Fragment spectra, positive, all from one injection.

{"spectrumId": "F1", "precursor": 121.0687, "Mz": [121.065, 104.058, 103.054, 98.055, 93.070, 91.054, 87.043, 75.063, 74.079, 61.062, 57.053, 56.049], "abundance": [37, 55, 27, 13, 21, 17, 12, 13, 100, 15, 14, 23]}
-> Composition C4H10NO3+; not identified further. What was isolated is the M+1 isotope of that ion. The spectrum may be mixed. Eluted at 19.5 min. Collision energy 50.

{"spectrumId": "F2", "precursor": 60.0443, "charge": "1+", "Mz": [60.044, 43.018, 42.034], "abundance": [100, 40, 4], "ann": ["C2H6NO+ precursor", "C2H3O+", "C2H4N+"]}
-> Composition C2H6NO+; not identified further. Likely class: Carboximidic acids and derivatives. Possibly formed in the source. Eluted at 19.5 min. Collision energy 50.

{"spectrumId": "F3", "precursor": 106.0497, "Mz": [106.050, 100.867, 88.039, 85.913, 85.907, 71.022, 62.011, 60.044, 42.034], "abundance": [6, 3, 9, 3, 3, 3, 3, 100, 13], "ann": ["C3H8NO3+ precursor", "", "C3H6NO2+", "", "", "", "", "C2H6NO+", "C2H4N+"]}
-> [M+H]+ of C3H7NO3, probably SERINE, NC(CO)C(=O)O. Likely class: Carboxylic acids and derivatives. Eluted at 19.5 min. Collision energy 50.
Possible structures for C3H7NO3 [M+H]+ (probability): 72% SERINE, NC(CO)C(=O)O | 28% none of these

{"spectrumId": "F4", "precursor": 203.1389, "charge": "1+", "Mz": [132.102, 112.311, 86.097, 78.481, 75.190, 64.865], "abundance": [26, 24, 100, 21, 19, 25], "ann": ["C6H14NO2+", "", "C5H12N+", "", "", ""]}
-> Likely formula C9H18N2O3 ([M+H]+, ion C9H19N2O3+). Likely class: Carboxylic acids and derivatives. Eluted at 19.5 min. Collision energy 50.
Possible structures for C9H18N2O3 [M+H]+ (probability): 39% Ala-Leu, CC(C)CC(NC(=O)C(C)N)C(=O)O | 10% Ala-Ile, CCC(C)C(NC(=O)C(C)N)C(=O)O | 51% none of these

{"spectrumId": "F5", "precursor": 154.0861, "Mz": [154.087, 116.032, 108.081, 56.907], "abundance": [100, 33, 91, 27], "ann": ["C8H12NO2+ precursor", "", "C7H10N+", ""]}
-> Likely formula C8H11NO2 ([M+H]+, ion C8H12NO2+). Eluted at 19.5 min. Collision energy 50.

{"spectrumId": "F6", "precursor": 261.1232, "Mz": [187.122, 136.077, 120.081, 112.965, 107.049, 98.060, 86.096, 70.065, 68.049], "abundance": [50, 96, 100, 43, 62, 62, 69, 95, 43], "ann": ["C12H15N2+", "", "C8H10N+", "", "C7H7O+", "C5H8NO+", "C5H12N+", "C4H8N+", "C4H6N+"]}
-> Likely cyclo(tyrosyl-prolyl), O=C1NC(Cc2ccc(O)cc2)C(=O)N2CCCC12 or a close isomer (C14H16N2O3, [M+H]+). Eluted at 19.5 min. Collision energy 50.
Possible structures for C14H16N2O3 [M+H]+ (probability): 41% cyclo(tyrosyl-prolyl), O=C1NC(Cc2ccc(O)cc2)C(=O)N2CCCC12 | 59% none of these

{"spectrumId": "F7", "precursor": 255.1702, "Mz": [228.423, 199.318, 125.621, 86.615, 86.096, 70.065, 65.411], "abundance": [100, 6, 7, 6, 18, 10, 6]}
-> Best ion formula, uncertain: C13H23N2O3+. Some main peaks are unassigned, so the spectrum may be mixed. Eluted at 19.5 min. Collision energy 50.

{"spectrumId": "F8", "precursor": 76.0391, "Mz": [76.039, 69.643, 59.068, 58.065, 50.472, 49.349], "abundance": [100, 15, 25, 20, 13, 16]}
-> Best ion formula, uncertain: C2H6NO2+. Eluted at 19.6 min. Collision energy 50.

{"spectrumId": "F9", "precursor": 84.0806, "Mz": [84.081, 62.457, 56.049, 54.562], "abundance": [100, 3, 27, 3], "ann": ["C5H10N+ precursor", "", "C3H6N+", ""]}
-> Composition C5H10N+; not identified further. A better scan would help confirm this. Eluted at 19.6 min. Collision energy 50.
Possible structures (probability): 8% Pentanenitrile, CCCCC#N as [M+H]+ | 3% Prolinol, OCC1CCCN1 as [M+H-H2O]+ | 89% none of these

{"spectrumId": "F10", "precursor": 83.0602, "Mz": [83.060, 77.177, 75.487, 56.049, 42.221, 42.034], "abundance": [100, 7, 7, 10, 7, 48], "ann": ["C4H7N2+ precursor", "", "", "C3H6N+", "", "C2H4N+"]}
-> Composition C4H7N2+; not identified further. Eluted at 19.6 min. Collision energy 50.

{"spectrumId": "F11", "precursor": 175.1187, "Mz": [112.076, 84.081, 72.080, 70.065, 49.945, 49.048], "abundance": [99, 100, 43, 95, 19, 21], "ann": ["", "C5H10N+", "C4H10N+", "C4H8N+", "", ""]}
-> [M+H]+ of C6H14N4O2, probably Arginine, NC(N)=NCCCC(N)C(=O)O. The spectrum may be mixed. Eluted at 19.6 min. Collision energy 50.
Possible structures for C6H14N4O2 [M+H]+ (probability): 73% Arginine, NC(N)=NCCCC(N)C(=O)O | 27% none of these

{"spectrumId": "F12", "precursor": 215.1388, "charge": "1+", "Mz": [70.065], "abundance": [100], "ann": ["C4H8N+"]}
-> Likely H-Pro-Val-OH, CC(C)C(NC(=O)C1CCCN1)C(=O)O or a close isomer (C10H18N2O3, [M+H]+). Likely class: Carboxylic acids and derivatives. Eluted at 19.6 min. Collision energy 50.
Possible structures for C10H18N2O3 [M+H]+ (probability): 78% H-Pro-Val-OH, CC(C)C(NC(=O)C1CCCN1)C(=O)O | 22% none of these

{"spectrumId": "F13", "precursor": 74.0599, "Mz": [74.060, 57.070, 57.033, 56.049, 50.979, 48.396, 46.065, 43.851], "abundance": [100, 9, 38, 79, 4, 3, 14, 4], "ann": ["C3H8NO+ precursor", "", "C3H5O+", "C3H6N+", "", "", "C2H8N+", ""]}
-> Likely formula C3H7NO ([M+H]+, ion C3H8NO+). Eluted at 19.6 min. Collision energy 50.
Possible structures for C3H7NO [M+H]+ (probability): 39% Aminoacetone, CC(=O)CN | 9% Propanamide, CCC(N)=O | 3% 2-aminoprop-2-en-1-ol, C=C(N)CO | 49% none of these

{"spectrumId": "F14", "precursor": 156.0766, "Mz": [156.077, 110.071, 93.045, 83.060, 70.065, 63.067, 60.056, 45.913, 44.031], "abundance": [8, 100, 12, 14, 7, 7, 8, 7, 7], "ann": ["C6H10N3O2+ precursor", "C5H8N3+ histidine immonium", "C5H5N2+", "C4H7N2+", "C4H8N+", "", "", "", ""]}
-> [M+H]+ of C6H9N3O2, probably histidine, NC(Cc1c[nH]cn1)C(=O)O. Likely class: Carboxylic acids and derivatives. Eluted at 19.6 min. Collision energy 50.
Possible structures for C6H9N3O2 [M+H]+ (probability): 87% histidine, NC(Cc1c[nH]cn1)C(=O)O | 13% none of these

{"spectrumId": "F15", "precursor": 70.0650, "charge": "1+", "Mz": [70.065, 68.049, 43.054], "abundance": [100, 1, 1], "ann": ["C4H8N+ precursor", "", "C3H7+"]}
-> Composition C4H8N+; not identified further. Possibly formed in the source. Eluted at 19.6 min. Collision energy 50.

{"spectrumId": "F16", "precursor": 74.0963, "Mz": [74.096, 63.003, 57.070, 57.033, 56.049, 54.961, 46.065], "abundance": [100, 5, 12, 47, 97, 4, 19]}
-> Likely formula C4H11N ([M+H]+, ion C4H12N+). The spectrum may be mixed. Eluted at 19.6 min. Collision energy 50.

{"spectrumId": "F17", "precursor": 187.1075, "Mz": [179.124, 172.221, 74.687, 70.065], "abundance": [11, 12, 12, 100], "ann": ["", "", "", "C4H8N+"]}
-> Likely formula C8H14N2O3 ([M+H]+, ion C8H15N2O3+). Likely class: Carboxylic acids and derivatives. Eluted at 19.6 min. Collision energy 50.
Possible structures for C8H14N2O3 [M+H]+ (probability): 32% Alanyl-proline, CC(N)C(=O)N1CCCC1C(=O)O | 5% Methyl prolylglycinate, COC(=O)CNC(=O)C1CCCN1 | 63% none of these

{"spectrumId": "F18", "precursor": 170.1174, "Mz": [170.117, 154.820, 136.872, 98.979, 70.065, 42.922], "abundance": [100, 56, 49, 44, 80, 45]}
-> Likely formula C9H15NO2 ([M+H]+, ion C9H16NO2+). Eluted at 19.6 min. Collision energy 50.

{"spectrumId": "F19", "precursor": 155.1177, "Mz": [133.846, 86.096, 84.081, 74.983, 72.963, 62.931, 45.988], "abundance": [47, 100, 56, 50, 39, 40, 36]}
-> Composition C8H15N2O+; not identified further. Some main peaks are unassigned, so the spectrum may be mixed. Eluted at 19.6 min. Collision energy 50.

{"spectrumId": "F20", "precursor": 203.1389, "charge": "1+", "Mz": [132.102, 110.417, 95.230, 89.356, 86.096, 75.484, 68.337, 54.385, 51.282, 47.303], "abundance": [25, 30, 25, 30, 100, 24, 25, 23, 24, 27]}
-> Likely formula C9H18N2O3 ([M+H]+, ion C9H19N2O3+). Some main peaks are unassigned, so the spectrum may be mixed. Eluted at 19.6 min. Collision energy 50.

{"spectrumId": "F21", "precursor": 90.0548, "Mz": [90.055, 44.049], "abundance": [5, 100], "ann": ["C3H8NO2+ precursor", "C2H6N+"]}
-> Tentatively Alanine, CC(N)C(=O)O (C3H7NO2, [M+H]+). Likely class: Carboxylic acids and derivatives. Eluted at 19.6 min. Collision energy 50.
Possible structures for C3H7NO2 [M+H]+ (probability): 51% Alanine, CC(N)C(=O)O | 13% Sarcosine, CNCC(=O)O | 36% none of these

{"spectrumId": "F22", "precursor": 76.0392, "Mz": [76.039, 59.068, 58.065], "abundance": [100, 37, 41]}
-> Best ion formula, uncertain: C2H6NO2+. Eluted at 19.6 min. Collision energy 50.

{"spectrumId": "F23", "precursor": 291.1336, "Mz": [228.435, 228.405, 169.484, 155.754, 98.096, 98.060, 92.667, 78.139, 67.038, 57.286], "abundance": [14, 21, 6, 6, 100, 22, 7, 6, 6, 8], "ann": ["", "", "", "", "C6H12N+", "C5H8NO+", "", "", "", ""]}
-> Likely formula C15H18N2O4 ([M+H]+, ion C15H19N2O4+). The spectrum may be mixed. Eluted at 19.6 min. Collision energy 50.

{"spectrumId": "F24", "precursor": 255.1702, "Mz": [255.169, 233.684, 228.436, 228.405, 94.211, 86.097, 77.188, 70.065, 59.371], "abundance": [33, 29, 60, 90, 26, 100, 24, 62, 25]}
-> Best ion formula, uncertain: C13H23N2O3+. Some main peaks are unassigned, so the spectrum may be mixed. Eluted at 19.6 min. Collision energy 50.

{"spectrumId": "F25", "precursor": 260.1967, "Mz": [235.855, 228.427, 162.639, 89.536, 86.097, 84.081], "abundance": [15, 24, 15, 15, 16, 100], "ann": ["", "", "", "", "C5H12N+", "C5H10N+"]}
-> Best ion formula, uncertain: C12H26N3O3+. Likely class: Carboxylic acids and derivatives. Eluted at 19.6 min. Collision energy 50.
Possible structures for C12H25N3O3 [M+H]+ (probability): 10% H-Lys-Leu-OH, CC(C)CC(NC(=O)C(N)CCCCN)C(=O)O | 3% leucyllysine, CC(C)CC(N)C(=O)NC(CCCCN)C(=O)O | 87% none of these

{"spectrumId": "F26", "precursor": 74.0599, "Mz": [74.060, 61.734, 57.070, 57.033, 56.049, 46.065, 43.977], "abundance": [100, 5, 12, 40, 85, 13, 4], "ann": ["C3H8NO+ precursor", "", "", "C3H5O+", "C3H6N+", "C2H8N+", ""]}
-> Likely formula C3H7NO ([M+H]+, ion C3H8NO+). Eluted at 19.6 min. Collision energy 50.
Possible structures for C3H7NO [M+H]+ (probability): 39% Aminoacetone, CC(=O)CN | 9% Propanamide, CCC(N)=O | 3% 2-aminoprop-2-en-1-ol, C=C(N)CO | 49% none of these

{"spectrumId": "F27", "precursor": 263.1386, "charge": "1+", "Mz": [241.670, 228.431, 180.429, 86.096, 81.448, 70.065, 56.088, 51.417], "abundance": [4, 8, 4, 4, 4, 100, 3, 3], "ann": ["", "", "", "", "", "C4H8N+", "", ""]}
-> Best ion formula, uncertain: C14H19N2O3+. Eluted at 19.7 min. Collision energy 50.

{"spectrumId": "F28", "precursor": 98.0600, "Mz": [98.060, 70.065, 55.054, 42.034], "abundance": [36, 100, 13, 11], "ann": ["C5H8NO+ precursor", "C4H8N+", "C4H7+", "C2H4N+"]}
-> Composition C5H8NO+; not identified further. Eluted at 19.7 min. Collision energy 50.
Possible structures for C5H9NO2 [M+H-H2O]+ (probability): 24% Proline, O=C(O)C1CCCN1 | 76% none of these

{"spectrumId": "F29", "precursor": 70.0650, "Mz": [70.065, 68.049, 43.054, 41.038], "abundance": [100, 1, 1, 1], "ann": ["C4H8N+ precursor", "", "C3H7+", "C3H5+"]}
-> Composition C4H8N+; not identified further. Eluted at 19.7 min. Collision energy 50.

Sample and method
Acquired on: Thermo Orbitrap Exploris 240
This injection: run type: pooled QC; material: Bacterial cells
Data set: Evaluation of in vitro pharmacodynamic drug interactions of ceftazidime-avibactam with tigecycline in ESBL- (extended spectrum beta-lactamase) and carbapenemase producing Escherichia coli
